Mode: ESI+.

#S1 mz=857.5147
67.0550[115] C5H7+
81.0706[98] C6H9+
83.0856[63] C6H11+
95.0858[143] C7H11+
203.0534[63] C6H12NaO6+
283.0193[1000] C6H13NaO9P+
321.3008[59]
575.5037[108]
784.7279[61]
816.8945[65]
C43H79NaO13P+; most likely C43H79O13P as [M+Na]+. No structure assigned. Likely class: Glycerophospholipids. This scan alone may not settle the call. (p = 0.91). Retention time: 353 s.

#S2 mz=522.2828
67.0549[292] C5H7+
69.0706[194] C5H9+
81.0705[388] C6H9+
88.0398[1000] C3H6NO2+
95.0861[333] C7H11+
98.9846[309] H4O4P+
106.0501[350] C3H8NO3+
155.0105[264] C3H8O5P+
184.0733[208] C5H15NO4P+
337.2734[898] C21H37O3+
Tentatively the lipid LPS 18:2 (C24H44NO9P, [M+H]+). (p = 0.65). Retention time: 349 s.

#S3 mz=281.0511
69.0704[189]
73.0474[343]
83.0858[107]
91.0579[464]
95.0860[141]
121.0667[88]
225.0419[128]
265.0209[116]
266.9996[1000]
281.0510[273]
Likely siloxane background ion. (p = 0.95). Retention time: 355 s.

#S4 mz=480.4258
57.0704[111] C4H9+
74.0971[1000]
102.8857[48]
219.7517[213]
233.0191[56]
290.3261[56]
303.3206[58]
396.9019[57]
Tentative composition C26H58NO6+. Likely class: Organooxygen compounds. This scan alone may not settle the call. (p = 0.85). Retention time: 356 s.

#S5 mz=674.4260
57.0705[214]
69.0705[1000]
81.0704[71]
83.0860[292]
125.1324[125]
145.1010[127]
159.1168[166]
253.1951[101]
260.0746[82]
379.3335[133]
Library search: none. No formula scored well. By mass alone: 159.1168 C12H15+, 125.1324 C9H17+, 83.0860 C6H11+, 81.0704 C6H9+. Retention time: 348 s.

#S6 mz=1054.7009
84.0449[215] C4H6NO+
86.0970[1000] C5H12N+
102.0554[399] C4H8NO2+
199.1806[287] C11H23N2O+
227.1756[288] C12H23N2O2+
240.2321[238] C15H30NO+
342.2640[177] C19H36NO4+
370.2585[755]
441.2712[183]
483.3435[409] C26H47N2O6+
[M+H]+ of C53H95N7O14; a weak lead is CCC(C)CCCCCCCCC(O)CC(=O)NC(CCC(=O)O)C(=O)NC(CC(C)C)C(=O)NC(CC(C)C)C(=O)NC(C(=O)NC(CC(=O)O)C(=O)NC(CC(C)C)C(=O)NC(CC(C)C)C(=O)O)C(C)C or something close to it. Likely class: Carboxylic acids and derivatives. (p = 0.52). Retention time: 363 s.
Possible structures for C53H95N7O14 [M+H]+ (probability): CCC(C)CCCCCCCCC(O)CC(=O)NC(CCC(=O)O)C(=O)NC(CC(C)C)C(=O)NC(CC(C)C)C(=O)NC(C(=O)NC(CC(=O)O)C(=O)NC(CC(C)C)C(=O)NC(CC(C)C)C(=O)O)C(C)C, p=19% | CC(C)CCCCCCCCCC(O)CC(=O)NC(CCC(=O)O)C(=O)NC(CC(C)C)C(=O)NC(CC(C)C)C(=O)NC(C(=O)NC(CC(=O)O)C(=O)NC(CC(C)C)C(=O)NC(CC(C)C)C(=O)O)C(C)C, p=12% | Gageostatin B, CCC(C)CC(C)CCCCCC(O)CC(=O)NC(CCC(=O)O)C(=O)NC(CC(C)C)C(=O)NC(CC(C)C)C(=O)NC(C(=O)NC(CC(=O)O)C(=O)NC(CC(C)C)C(=O)NC(CC(C)C)C(=O)O)C(C)C, p=5% | none of these, p=64%

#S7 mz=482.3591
68.9143[25]
70.0658[322] C4H8N+
84.0451[127] C4H6NO+
97.0762[27]
102.0552[219] C4H8NO2+
115.0869[1000] C5H11N2O+
320.0033[32]
370.0668[30]
406.1010[24]
C26H48N3O5+; most likely C26H47N3O5 as [M+H]+. No structure assigned. (p = 0.79). Retention time: 344 s.
Possible structures for C26H47N3O5 [M+H]+ (probability): CCCCCCCCCCCCCCCC(=O)NC(CCC(=O)O)C(=O)NC1CCCNC1=O (in silico), p=13% | none of these, p=87%

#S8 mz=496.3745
70.0658[310] C4H8N+
84.0449[116] C4H6NO+
87.0921[13]
89.0602[20]
97.0766[23]
102.0554[204] C4H8NO2+
115.0869[1000] C5H11N2O+
218.0915[40]
226.1188[16]
Tentative composition C27H50N3O5+. (p = 0.62). Retention time: 352 s.

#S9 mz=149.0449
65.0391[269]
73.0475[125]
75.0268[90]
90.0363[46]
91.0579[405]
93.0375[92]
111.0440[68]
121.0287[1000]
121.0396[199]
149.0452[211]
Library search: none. No formula scored well. By mass alone: 111.0440 C6H7O2+. Retention time: 353 s.

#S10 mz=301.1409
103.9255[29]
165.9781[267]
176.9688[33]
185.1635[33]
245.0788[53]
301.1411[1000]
Tentative composition C16H22NaO4+. Retention time: 351 s.

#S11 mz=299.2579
57.0342[407] C3H5O+
57.0706[1000] C4H9+
69.0705[388] C5H9+
71.0862[693] C5H11+
81.0704[391] C6H9+
83.0861[242] C6H11+
85.1018[455] C6H13+
95.0860[475] C7H11+
109.1015[233] C8H13+
299.2584[768] C18H35O3+ (precursor)
Likely the lipid MG 15:0 (C18H36O4, [M+H-H2O]+). (p = 0.81). Retention time: 356 s.

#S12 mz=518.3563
80.9856[21]
137.0686[526] C5H10N2NaO+
217.8652[196]
282.1184[24]
303.3427[26]
518.3589[1000] C27H49N3NaO5+ (precursor)
C27H49N3NaO5+; most likely C27H49N3O5 as [M+Na]+. No structure assigned. Likely class: Carboxylic acids and derivatives. This scan alone may not settle the call. (p = 0.89). Retention time: 352 s.

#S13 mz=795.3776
81.0339[99] C5H5O+
98.9846[1000] H4O4P+
109.0288[445] C6H5O2+
127.0391[901] C6H7O3+
145.0497[137] C6H9O4+
155.0105[174] C3H8O5P+
173.0210[486] C3H10O6P+
183.0054[273] C4H8O6P+
218.0535[163]
225.0159[146] C6H10O7P+
Tentative composition C33H64O19P+. (p = 0.54). Retention time: 344 s.

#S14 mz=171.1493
53.9939[16]
55.0550[80] C4H7+
58.9192[16]
70.8950[13]
72.0450[882] C3H6NO+ (C6H13N lost)
83.0861[252] C6H11+ (C3H8N2O lost)
89.0715[1000] C3H9N2O+ (C6H10 lost)
100.1125[119] C6H14N+ (C3H5NO lost)
128.1433[19]
171.1493[861] C9H19N2O+ (precursor)
C9H19N2O+; most likely C9H18N2O as [M+H]+. No structure assigned. (p = 0.90). Retention time: 345 s.
Possible structures for C9H18N2O [M+H]+ (probability): 3-Cyclohexyl-1,1-dimethylurea, CN(C)C(=O)NC1CCCCC1, p=28% | none of these, p=72%

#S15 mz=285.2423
57.0342[443] C3H5O+
57.0706[1000] C4H9+
69.0707[295] C5H9+
71.0862[649] C5H11+
81.0704[300] C6H9+
83.0859[182] C6H11+
85.1017[382] C6H13+
95.0859[329] C7H11+
97.1014[190] C7H13+
285.2422[624] C17H33O3+ (precursor)
C17H33O3+; most likely C17H34O4 as [M+H-H2O]+. No structure assigned. Likely class: Glycerolipids. (p = 0.86). Retention time: 362 s.

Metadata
Listed for the study as a whole: Botrytis cinerea, Bacillus subtilis
Acquired on: Q Exactive HF
This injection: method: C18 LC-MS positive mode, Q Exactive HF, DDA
Data set: Botrytis-Bacillus - Interaction
Keywords: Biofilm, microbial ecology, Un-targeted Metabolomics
